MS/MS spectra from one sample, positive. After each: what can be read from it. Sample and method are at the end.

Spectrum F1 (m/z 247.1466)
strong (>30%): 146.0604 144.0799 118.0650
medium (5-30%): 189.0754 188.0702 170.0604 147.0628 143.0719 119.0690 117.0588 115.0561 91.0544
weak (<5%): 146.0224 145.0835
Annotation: Small ions: 91.0544 C7H7+. Eluted at 50 s.

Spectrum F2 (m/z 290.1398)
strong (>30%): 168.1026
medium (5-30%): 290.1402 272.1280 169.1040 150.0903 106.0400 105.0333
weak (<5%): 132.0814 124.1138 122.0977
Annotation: Ion formula probably C16H20NO4+. This spectrum alone may not be enough to confirm it. (p = 0.63). Eluted at 73 s.
Assigned peaks: 290.1402 = precursor; 272.1280 = C16H18NO3+ loss of H2O; 168.1026 = C9H14NO2+; 132.0814 = C9H10N+; 105.0333 = C7H5O+
Chance of each structure for C16H19NO4 [M+H]+: Benzoylecgonine, CN1C2CCC1C(C(=O)O)C(OC(=O)c1ccccc1)C2 (13%); Norcocaine, COC(=O)C1C2CCC(CC1OC(=O)c1ccccc1)N2 (4%); not listed (83%)

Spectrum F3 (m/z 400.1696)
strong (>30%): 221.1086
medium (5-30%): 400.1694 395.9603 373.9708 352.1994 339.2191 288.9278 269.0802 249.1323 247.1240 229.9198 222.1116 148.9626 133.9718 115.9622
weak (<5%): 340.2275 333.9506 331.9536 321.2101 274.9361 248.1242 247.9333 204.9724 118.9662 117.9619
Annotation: [M+H]+ of C21H25N3O3S, probably Quetiapine Sulfoxide, [O-][S+]1c2ccccc2N=C(N2CCN(CCOCCO)CC2)c2ccccc21. Likely class: Benzothiazepines. A better scan would help confirm this. (p = 0.73). Eluted at 121 s.
Assigned peaks: 400.1694 = precursor; 269.0802 = C14H11N3O3+•; 249.1323 = C15H21OS+; 247.1240 = C17H15N2+
Chance of each structure for C21H25N3O3S [M+H]+: Quetiapine Sulfoxide, [O-][S+]1c2ccccc2N=C(N2CCN(CCOCCO)CC2)c2ccccc21 (73%); [O-][N+]1(CCOCCO)CCN(C2=Nc3ccccc3Sc3ccccc32)CC1 (6%); not listed (21%)

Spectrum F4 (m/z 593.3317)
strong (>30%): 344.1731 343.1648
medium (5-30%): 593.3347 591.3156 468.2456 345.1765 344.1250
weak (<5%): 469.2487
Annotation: Ion C33H45N4O6+, likely [M+H]+ of C33H44N4O6; structure open. Likely class: Tetrapyrroles and derivatives. (p = 0.87). Eluted at 200 s.
Assigned peaks: 593.3347 = precursor; 344.1731 = C19H24N2O4+•; 344.1250 = C17H18N3O5+; 343.1648 = C19H23N2O4+
Chance of each structure for C33H44N4O6 [M+H]+: CCC1=C(C)C(=O)NC1CC1=NC(=Cc2[nH]c(CC3NC(=O)C(CC)C3C)c(C)c2CCC(=O)O)C(CCC(=O)O)=C1C (in silico) (12%); CCC=C(C)C(Cc1[nH]c(C=C2N=C(CC3NC(=O)C(C)=C3CC)C(C)=C2CCC(=O)O)c(CCC(=O)O)c1C)NC=O (4%); not listed (84%)

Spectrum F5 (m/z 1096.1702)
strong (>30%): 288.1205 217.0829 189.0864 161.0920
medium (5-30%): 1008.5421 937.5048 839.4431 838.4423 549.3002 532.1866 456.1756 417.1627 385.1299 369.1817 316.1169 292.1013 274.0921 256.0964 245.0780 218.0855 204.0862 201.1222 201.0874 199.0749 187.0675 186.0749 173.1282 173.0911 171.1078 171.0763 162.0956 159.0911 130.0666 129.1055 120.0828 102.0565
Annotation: Small ions: 171.0763 C7H11N2O3+, 161.0920 C6H13N2O3+. Eluted at 236 s.

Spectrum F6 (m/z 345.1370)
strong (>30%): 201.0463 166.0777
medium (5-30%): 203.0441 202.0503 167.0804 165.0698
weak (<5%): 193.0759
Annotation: [M+H]+ of C19H21ClN2O2, probably De(carboxymethoxy) cetirizine acetic acid, O=C(O)CN1CCN(C(c2ccccc2)c2ccc(Cl)cc2)CC1. Likely class: Benzene and substituted derivatives. (p = 0.70). Eluted at 239 s.
Assigned peaks: 201.0463 = C13H10Cl+ (piece *C(c1ccccc1)c1ccc(Cl)cc1); 193.0759 = C13H9N2+; 166.0777 = C13H10+•; 165.0698 = C13H9+
Chance of each structure for C19H21ClN2O2 [M+H]+: De(carboxymethoxy) cetirizine acetic acid, O=C(O)CN1CCN(C(c2ccccc2)c2ccc(Cl)cc2)CC1 (70%); not listed (30%)

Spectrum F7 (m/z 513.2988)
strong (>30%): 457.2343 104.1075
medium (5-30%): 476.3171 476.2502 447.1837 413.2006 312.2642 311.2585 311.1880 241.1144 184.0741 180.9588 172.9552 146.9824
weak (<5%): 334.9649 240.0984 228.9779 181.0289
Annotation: Losses from the precursor: C4H8 to 457.2343. Small ions: 104.1075 C5H14NO+. Eluted at 386 s.

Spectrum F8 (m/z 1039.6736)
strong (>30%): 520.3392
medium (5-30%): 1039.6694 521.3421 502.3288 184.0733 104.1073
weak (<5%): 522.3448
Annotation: Ion formula probably C52H101N2O14P2+. Much of the strong signal is not assigned to this ion. Eluted at 413 s.

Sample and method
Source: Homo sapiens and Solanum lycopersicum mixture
Mass spectrometer: maXis
Study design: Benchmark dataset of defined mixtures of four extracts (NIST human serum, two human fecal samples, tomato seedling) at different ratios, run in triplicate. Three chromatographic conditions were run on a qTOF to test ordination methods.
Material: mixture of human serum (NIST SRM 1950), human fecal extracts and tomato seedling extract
Serum percent: 100
Extract: 70/30 methanol/water, SPE Oasis HLB
Title: Gradient benchmark dataset for ordination methods (q-TOF data only)
Repository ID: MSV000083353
